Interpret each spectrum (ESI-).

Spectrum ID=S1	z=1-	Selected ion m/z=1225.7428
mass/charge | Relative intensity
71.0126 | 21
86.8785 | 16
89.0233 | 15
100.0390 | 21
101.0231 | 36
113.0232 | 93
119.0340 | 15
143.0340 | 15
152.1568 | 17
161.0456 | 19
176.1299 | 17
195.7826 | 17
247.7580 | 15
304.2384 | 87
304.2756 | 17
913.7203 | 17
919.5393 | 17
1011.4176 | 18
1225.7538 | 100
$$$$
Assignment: Ion formula C60H109N2O23-; adduct and structure open. This scan alone may not settle the call. Elutes at 4.3 min. CE 30.

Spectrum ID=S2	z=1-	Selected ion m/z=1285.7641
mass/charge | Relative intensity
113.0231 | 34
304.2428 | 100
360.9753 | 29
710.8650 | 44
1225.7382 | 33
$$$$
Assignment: Ion formula C62H113N2O25-; adduct and structure open. This ion alone may not settle the call. Elutes at 4.4 min. CE 30.

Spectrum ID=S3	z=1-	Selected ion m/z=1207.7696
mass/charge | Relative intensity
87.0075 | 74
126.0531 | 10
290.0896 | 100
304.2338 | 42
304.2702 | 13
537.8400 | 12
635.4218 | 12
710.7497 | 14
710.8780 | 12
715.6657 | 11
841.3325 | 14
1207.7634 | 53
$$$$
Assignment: Best ion formula, uncertain: C61H111N2O21-. This scan alone may not settle the call. Elutes at 4.7 min. CE 30.

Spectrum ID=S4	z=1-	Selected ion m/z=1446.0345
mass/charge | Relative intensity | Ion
78.9578 | 5 | 
83.0778 | 4 | 
101.0114 | 4 | 
157.9478 | 4 | 
259.2430 | 5 | C19H31-
303.2329 | 100 | C20H31O2-
304.2668 | 8 | 
418.2755 | 5 | C28H36NO2-
436.2826 | 16 | C21H43NO6P-
441.3630 | 4 | 
644.5936 | 4 | 
722.5157 | 74 | 
1274.6006 | 4 | 
$$$$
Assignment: Likely the lipid PE O-36:5 (C41H74NO7P, [2M-H]-). This ion alone may not settle the call. Elutes at 5.2 min. CE 30.

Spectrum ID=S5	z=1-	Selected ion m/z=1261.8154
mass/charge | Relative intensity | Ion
87.0076 | 65 | 
142.0346 | 10 | 
179.0714 | 9 | C10H11O3-
194.8945 | 11 | 
290.0888 | 100 | C11H16NO8-
304.2379 | 46 | 
676.9741 | 10 | 
944.6108 | 13 | C50H88O16-•
1261.8141 | 49 | C65H117N2O21- (precursor)
$$$$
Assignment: Likely formula C65H118N2O21 ([M-H]-, ion C65H117N2O21-). Class: Sphingolipids. Elutes at 5.2 min. CE 30.
Candidates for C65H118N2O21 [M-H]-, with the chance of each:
  GM3 d18:1/24:1, CCCCCCCCC=CCCCCCCCCCCCCCC(=O)NC(COC1OC(CO)C(OC2OC(CO)C(O)C(OC3(C(=O)O)CC(O)C(NC(C)=O)C(C(O)C(O)CO)O3)C2O)C(O)C1O)C(O)C=CCCCCCCCCCCCCC, p=0.19
  GM3 d20:1/22:1, CCCCCCCCC=CCCCCCCCCCCCC(=O)NC(COC1OC(CO)C(OC2OC(CO)C(O)C(OC3(C(=O)O)CC(O)C(NC(C)=O)C(C(O)C(O)CO)O3)C2O)C(O)C1O)C(O)C=CCCCCCCCCCCCCCCC, p=0.10
  CCCCCC=CC=CCCCCCCCCC(=O)NC(COC1OC(CO)C(OC2OC(CO)C(O)C(OC3(C(=O)O)CC(O)C(NC(C)=O)C(C(O)C(O)CO)O3)C2O)C(O)C1O)C(O)CCCCCCCCCCCCCCCCCCCCC, p=0.06
  not listed, p=0.65

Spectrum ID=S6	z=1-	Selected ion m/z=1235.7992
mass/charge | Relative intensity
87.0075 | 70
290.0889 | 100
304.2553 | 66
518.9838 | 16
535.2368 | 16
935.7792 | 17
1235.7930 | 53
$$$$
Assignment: Best ion formula, uncertain: C63H115N2O21-. Elutes at 5.2 min. CE 30.

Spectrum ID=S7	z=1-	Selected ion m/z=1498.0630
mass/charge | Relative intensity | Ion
87.1114 | 9 | 
175.8256 | 11 | 
303.2328 | 50 | C20H31O2-
304.2334 | 38 | 
329.2488 | 75 | 
462.2962 | 13 | 
521.3327 | 10 | 
710.9398 | 12 | 
734.3587 | 10 | 
748.5284 | 100 | 
1108.9902 | 9 | 
1133.4209 | 9 | 
$$$$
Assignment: Ion formula C86H151N2O14P2-; adduct and structure open. Class: Glycerophospholipids. This ion alone may not settle the call. Elutes at 5.2 min. CE 30.

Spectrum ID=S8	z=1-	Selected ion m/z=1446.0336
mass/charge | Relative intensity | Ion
78.9575 | 4 | 
118.0778 | 3 | 
140.0104 | 3 | 
155.1116 | 3 | 
196.0373 | 3 | 
259.2430 | 5 | C19H31-
303.2332 | 100 | C20H31O2-
304.2563 | 15 | 
324.2165 | 4 | 
436.2849 | 13 | 
490.4915 | 3 | 
722.5150 | 61 | 
$$$$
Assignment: Best ion formula, uncertain: C82H147N2O14P2-. Class: Glycerophospholipids. This ion alone may not settle the call. Elutes at 5.3 min. CE 30.

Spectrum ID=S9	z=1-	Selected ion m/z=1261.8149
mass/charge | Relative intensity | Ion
79.0365 | 7 | 
87.0074 | 63 | 
104.9335 | 8 | 
142.0493 | 7 | 
170.0441 | 9 | 
290.0886 | 100 | C11H16NO8-
304.2231 | 17 | 
304.2631 | 31 | C20H34NO-
732.4354 | 8 | 
1261.8071 | 49 | C65H117N2O21- (precursor)
$$$$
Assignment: Tentatively GM3 d20:1/22:1, CCCCCCCCC=CCCCCCCCCCCCC(=O)NC(COC1OC(CO)C(OC2OC(CO)C(O)C(OC3(C(=O)O)CC(O)C(NC(C)=O)C(C(O)C(O)CO)O3)C2O)C(O)C1O)C(O)C=CCCCCCCCCCCCCCCC or a related isomer (C65H118N2O21, [M-H]-). Class: Sphingolipids. Elutes at 5.3 min. CE 30.
Candidates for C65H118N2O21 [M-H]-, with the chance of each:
  GM3 d18:1/24:1, CCCCCCCCC=CCCCCCCCCCCCCCC(=O)NC(COC1OC(CO)C(OC2OC(CO)C(O)C(OC3(C(=O)O)CC(O)C(NC(C)=O)C(C(O)C(O)CO)O3)C2O)C(O)C1O)C(O)C=CCCCCCCCCCCCCC, p=0.23
  GM3 d20:1/22:1, CCCCCCCCC=CCCCCCCCCCCCC(=O)NC(COC1OC(CO)C(OC2OC(CO)C(O)C(OC3(C(=O)O)CC(O)C(NC(C)=O)C(C(O)C(O)CO)O3)C2O)C(O)C1O)C(O)C=CCCCCCCCCCCCCCCC, p=0.09
  CCCCCCC=CCCCCCCCCCC(=O)NC(COC1OC(CO)C(OC2OC(CO)C(O)C(OC3(C(=O)O)CC(O)C(NC(C)=O)C(C(O)C(O)CO)O3)C2O)C(O)C1O)C(O)C=CCCCCCCCCCCCCCCCCCCC, p=0.04
  CCCCCCCCC=CCCCCCC(=O)NC(COC1OC(CO)C(OC2OC(CO)C(O)C(OC3(C(=O)O)CC(O)C(NC(C)=O)C(C(O)C(O)CO)O3)C2O)C(O)C1O)C(O)C=CCCCCCCCCCCCCCCCCCCCCC, p=0.04
  not listed, p=0.60

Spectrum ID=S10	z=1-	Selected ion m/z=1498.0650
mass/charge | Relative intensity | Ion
78.9577 | 2 | 
205.1972 | 2 | 
259.2433 | 10 | C19H31-
303.2330 | 100 | C20H31O2-
304.2408 | 10 | 
444.2874 | 6 | C23H43NO5P-
462.2991 | 18 | 
748.5290 | 55 | 
$$$$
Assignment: Best ion formula, uncertain: C86H151N2O14P2-. This ion alone may not settle the call. Elutes at 5.3 min. CE 30.

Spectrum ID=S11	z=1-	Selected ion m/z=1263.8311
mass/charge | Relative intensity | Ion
87.0075 | 61 | 
110.9659 | 13 | 
290.0868 | 100 | C11H16NO8-
304.2368 | 54 | 
635.9630 | 14 | 
710.9766 | 23 | 
1021.5705 | 14 | C49H85N2O20-
1029.9042 | 14 | 
1036.6417 | 17 | C52H94NO19-
1179.9496 | 15 | 
1263.8188 | 27 | C65H119N2O21- (precursor)
$$$$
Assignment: Best ion formula, uncertain: C65H119N2O21-. Elutes at 5.8 min. CE 30.
Candidates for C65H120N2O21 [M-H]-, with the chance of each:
  GM3 d18:1/24:0, CCCCCCCCCCCCCC=CC(O)C(COC1OC(CO)C(OC2OC(CO)C(O)C(OC3(C(=O)O)CC(O)C(NC(C)=O)C(C(O)C(O)CO)O3)C2O)C(O)C1O)NC(=O)CCCCCCCCCCCCCCCCCCCCCCC, p=0.07
  GM3 d20:1/22:0, CCCCCCCCCCCCCCCC=CC(O)C(COC1OC(CO)C(OC2OC(CO)C(O)C(OC3(C(=O)O)CC(O)C(NC(C)=O)C(C(O)C(O)CO)O3)C2O)C(O)C1O)NC(=O)CCCCCCCCCCCCCCCCCCCCC, p=0.05
  not listed, p=0.88

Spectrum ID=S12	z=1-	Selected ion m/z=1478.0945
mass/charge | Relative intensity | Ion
72.0958 | 11 | 
273.9255 | 12 | 
281.2484 | 100 | 
303.2337 | 63 | C20H31O2-
304.2495 | 65 | C16H34NO4-
366.1684 | 11 | C15H29NO7P-
385.2921 | 13 | 
700.5182 | 16 | 
726.5438 | 26 | 
750.5481 | 16 | 
876.4651 | 15 | 
$$$$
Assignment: Best ion formula, uncertain: C84H155N2O14P2-. Elutes at 5.8 min. CE 30.

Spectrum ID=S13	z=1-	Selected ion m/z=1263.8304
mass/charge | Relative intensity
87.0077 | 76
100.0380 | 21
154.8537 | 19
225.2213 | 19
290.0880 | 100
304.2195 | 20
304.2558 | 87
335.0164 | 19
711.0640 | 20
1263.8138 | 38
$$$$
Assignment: Likely formula C65H120N2O21 ([M-H]-, ion C65H119N2O21-). Elutes at 5.8 min. CE 30.

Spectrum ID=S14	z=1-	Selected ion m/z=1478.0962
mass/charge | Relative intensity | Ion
78.9575 | 6 | 
281.2488 | 100 | 
303.2329 | 67 | C20H31O2-
304.2565 | 29 | 
712.2554 | 8 | 
726.5446 | 36 | 
750.5529 | 47 | 
835.6699 | 6 | 
1014.8848 | 6 | 
1370.3533 | 6 | 
$$$$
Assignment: Best ion formula, uncertain: C84H155N2O14P2-. Elutes at 5.9 min. CE 30.

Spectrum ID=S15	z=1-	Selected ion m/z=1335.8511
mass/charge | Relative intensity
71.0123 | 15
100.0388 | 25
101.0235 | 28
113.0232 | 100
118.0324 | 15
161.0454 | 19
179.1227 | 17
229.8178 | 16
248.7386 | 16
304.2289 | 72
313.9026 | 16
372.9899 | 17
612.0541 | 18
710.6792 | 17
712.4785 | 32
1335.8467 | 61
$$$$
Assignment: Likely formula C68H124N2O23 ([M-H]-, ion C68H123N2O23-). Elutes at 6.2 min. CE 30.

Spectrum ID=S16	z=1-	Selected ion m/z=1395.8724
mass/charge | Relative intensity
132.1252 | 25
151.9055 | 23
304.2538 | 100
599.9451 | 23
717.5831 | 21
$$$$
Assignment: Best ion formula, uncertain: C70H127N2O25-. This ion alone may not settle the call. Elutes at 6.2 min. CE 30.

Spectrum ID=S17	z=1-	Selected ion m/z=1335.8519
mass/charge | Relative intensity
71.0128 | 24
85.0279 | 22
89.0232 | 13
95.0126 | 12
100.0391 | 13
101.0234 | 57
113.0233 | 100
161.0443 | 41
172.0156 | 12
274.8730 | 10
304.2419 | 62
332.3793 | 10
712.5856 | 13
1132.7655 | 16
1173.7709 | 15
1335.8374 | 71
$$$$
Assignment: Best ion formula, uncertain: C68H123N2O23-. Elutes at 6.2 min. CE 30.

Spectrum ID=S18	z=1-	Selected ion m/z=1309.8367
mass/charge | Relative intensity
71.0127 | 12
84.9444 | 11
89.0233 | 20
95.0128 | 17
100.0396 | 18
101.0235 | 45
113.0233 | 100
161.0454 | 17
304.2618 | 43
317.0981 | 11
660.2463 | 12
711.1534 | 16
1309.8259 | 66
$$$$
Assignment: Likely formula C66H122N2O23 ([M-H]-, ion C66H121N2O23-). Elutes at 6.2 min. CE 30.

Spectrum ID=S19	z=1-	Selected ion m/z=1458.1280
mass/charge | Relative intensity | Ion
140.0108 | 8 | 
148.0061 | 7 | 
204.8119 | 6 | 
281.2486 | 100 | 
304.2288 | 15 | C19H30NO2-
309.2794 | 93 | C20H37O2-
425.0743 | 8 | 
728.5615 | 68 | 
787.5535 | 8 | 
$$$$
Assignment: Best ion formula, uncertain: C82H159N2O14P2-. Class: Glycerophospholipids. This ion alone may not settle the call. Elutes at 6.5 min. CE 30.

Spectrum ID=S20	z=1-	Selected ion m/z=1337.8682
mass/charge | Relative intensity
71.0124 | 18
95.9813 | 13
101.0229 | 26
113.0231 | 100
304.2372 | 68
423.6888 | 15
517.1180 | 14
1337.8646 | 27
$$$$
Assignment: Best ion formula, uncertain: C68H125N2O23-. Elutes at 6.8 min. CE 30.

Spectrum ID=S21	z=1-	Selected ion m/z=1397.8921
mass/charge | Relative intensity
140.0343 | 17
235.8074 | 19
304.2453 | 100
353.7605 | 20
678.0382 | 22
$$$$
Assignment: Best ion formula, uncertain: C70H129N2O25-. This ion alone may not settle the call. Much of the strong signal is not assigned to this ion. Elutes at 6.9 min. CE 30.

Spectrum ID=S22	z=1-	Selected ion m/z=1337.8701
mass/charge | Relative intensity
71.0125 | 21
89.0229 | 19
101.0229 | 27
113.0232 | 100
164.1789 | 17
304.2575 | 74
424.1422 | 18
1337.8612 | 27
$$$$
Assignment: Likely formula C67H124N2O21 ([M+HCOO]-, ion C68H125N2O23-). Elutes at 6.9 min. CE 30.

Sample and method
Sample origin: Homo sapiens
MS platform: Thermo Q Exactive HF hybrid Orbitrap
Treatment: fatty acid supplementation
Genotype: HADHA mutant
Time: 6 days
Method: reversed phase C18, negative mode
Material: iPSC-derived cardiomyocytes
Mass range: highmz
Study: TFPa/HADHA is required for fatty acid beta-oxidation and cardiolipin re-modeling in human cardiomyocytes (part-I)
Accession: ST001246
